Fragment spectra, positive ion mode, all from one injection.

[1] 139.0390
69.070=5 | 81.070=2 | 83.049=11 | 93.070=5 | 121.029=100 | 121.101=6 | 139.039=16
Ion C7H7O3+, likely [M+H]+ of C7H6O3; structure open. Retention time: 3.5 min.
Annotated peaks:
- 139.039 precursor
- 121.029 C7H5O2+ loss of H2O
- 83.049 C5H7O+ loss of C2O2
Candidates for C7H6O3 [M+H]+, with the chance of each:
- 3-(furan-2-yl)prop-2-enoic acid, O=C(O)C=Cc1ccco1, p=0.12
- 5-(2-oxopropylidene)furan-2-one, CC(=O)C=C1C=CC(=O)O1, p=0.05
- something else, p=0.83

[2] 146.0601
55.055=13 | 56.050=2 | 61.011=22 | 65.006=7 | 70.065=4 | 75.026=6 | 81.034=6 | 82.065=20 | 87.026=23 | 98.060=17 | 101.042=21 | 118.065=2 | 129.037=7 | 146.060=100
Ion formula probably C9H8NO+. Retention time: 3.5 min.

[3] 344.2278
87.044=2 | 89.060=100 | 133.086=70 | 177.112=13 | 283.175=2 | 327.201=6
[M+NH4]+ of C14H30O8, probably heptaethylene glycol, OCCOCCOCCOCCOCCOCCOCCO. Class: Organooxygen compounds. Retention time: 3.7 min.
Annotated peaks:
- 327.201 C14H31O8+ loss of NH3
- 177.112 C8H17O4+ loss of C6H17NO4
- 133.086 C6H13O3+
- 89.060 C4H9O2+
Candidates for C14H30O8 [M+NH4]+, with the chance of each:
- heptaethylene glycol, OCCOCCOCCOCCOCCOCCOCCO, p=0.82
- something else, p=0.18

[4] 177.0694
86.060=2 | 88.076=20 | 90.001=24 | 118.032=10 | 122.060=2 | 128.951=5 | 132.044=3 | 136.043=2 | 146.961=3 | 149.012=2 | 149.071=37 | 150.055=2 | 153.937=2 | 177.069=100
Low-mass fragments fit 88.076 C4H10NO+, 86.060 C4H8NO+. No confident formula. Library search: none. Retention time: 3.5 min.

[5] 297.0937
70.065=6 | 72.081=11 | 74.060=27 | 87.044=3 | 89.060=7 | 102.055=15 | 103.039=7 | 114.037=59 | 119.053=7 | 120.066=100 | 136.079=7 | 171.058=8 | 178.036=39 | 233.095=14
Ion C10H21N2O4S2+, likely [M+H]+ of C10H20N2O4S2; structure open. Class: Carboxylic acids and derivatives. Retention time: 3.5 min.
Annotated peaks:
- 233.095 C9H17N2O3S+ loss of CH4OS
- 178.036 C6H12NOS2+ loss of C4H9NO3
- 171.058 C7H11N2OS+ loss of C3H10O3S
- 136.079 C5H14NOS+ loss of C5H7NO3S
- 120.066 C4H10NO3+ loss of C6H11NOS2
- 119.053 C5H11OS+ loss of C5H10N2O3S
- 114.037 C5H8NS+ loss of C5H13NO4S
- 103.039 C4H7O3+ loss of C6H14N2OS2
- 102.055 C4H8NO2+ loss of C6H13NO2S2
- 89.060 C4H9O2+
- 74.060 C3H8NO+
- 72.081 C4H10N+
- 70.065 C4H8N+

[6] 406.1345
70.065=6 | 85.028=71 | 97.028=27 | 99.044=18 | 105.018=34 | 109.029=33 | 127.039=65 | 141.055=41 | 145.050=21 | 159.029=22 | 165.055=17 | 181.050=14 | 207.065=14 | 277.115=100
Ion C16H24NO11+, likely [M+NH4]+ of C16H20O11; structure open. Class: Organooxygen compounds. Retention time: 3.5 min.
Annotated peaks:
- 207.065 C11H11O4+ loss of C5H13NO7
- 181.050 C9H9O4+
- 165.055 C9H9O3+
- 159.029 C6H7O5+
- 145.050 C6H9O4+
- 141.055 C7H9O3+
- 127.039 C6H7O3+
- 109.029 C6H5O2+
- 105.018 C3H5O4+
- 99.044 C5H7O2+
- 97.028 C5H5O2+
- 85.028 C4H5O2+
Candidates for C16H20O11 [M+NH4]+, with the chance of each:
- COc1cc(OC2OC(COC(=O)CC(=O)O)C(O)C(O)C2O)ccc1O (in silico), p=0.13
- something else, p=0.87

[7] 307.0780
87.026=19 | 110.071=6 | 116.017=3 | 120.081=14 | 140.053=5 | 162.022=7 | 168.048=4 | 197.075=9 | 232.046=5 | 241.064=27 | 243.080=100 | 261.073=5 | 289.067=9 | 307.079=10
Ion formula probably C11H19N2O4S2+. Retention time: 3.4 min.
Annotated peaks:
- 307.079 precursor
- 289.067 C11H17N2O3S2+ loss of H2O
- 261.073 C10H17N2O2S2+ loss of CH2O2
- 243.080 C10H15N2O3S+ loss of CH4OS
- 241.064 C10H13N2O3S+ loss of CH6OS
- 232.046 C9H14NO2S2+ loss of C2H5NO2
- 197.075 C9H13N2OS+ loss of C2H6O3S
- 168.048 C8H10NOS+ loss of C3H9NO3S
- 162.022 C5H8NO3S+ loss of C6H11NOS
- 140.053 C7H10NS+ loss of C4H9NO4S
- 120.081 C8H10N+ loss of C3H9NO4S2
- 87.026 C4H7S+

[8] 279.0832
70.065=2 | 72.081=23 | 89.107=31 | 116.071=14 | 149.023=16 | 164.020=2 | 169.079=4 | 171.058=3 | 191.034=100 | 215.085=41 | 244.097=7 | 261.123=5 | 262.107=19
Ion formula probably C10H19N2O3S2+. Another ion of the same compound would help confirm this. Retention time: 3.5 min.
Annotated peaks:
- 215.085 C9H15N2O2S+ loss of CH4OS
- 149.023 C8H5O3+ loss of C2H14N2S2
- 116.071 C5H10NO2+ loss of C5H9NOS2
- 89.107 C4H13N2+ loss of C6H6O3S2
- 72.081 C4H10N+

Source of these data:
Source: Arabidopsis thaliana
Mass spectrometer: Q Exactive
Genotype: tt4-2 mutant
Study: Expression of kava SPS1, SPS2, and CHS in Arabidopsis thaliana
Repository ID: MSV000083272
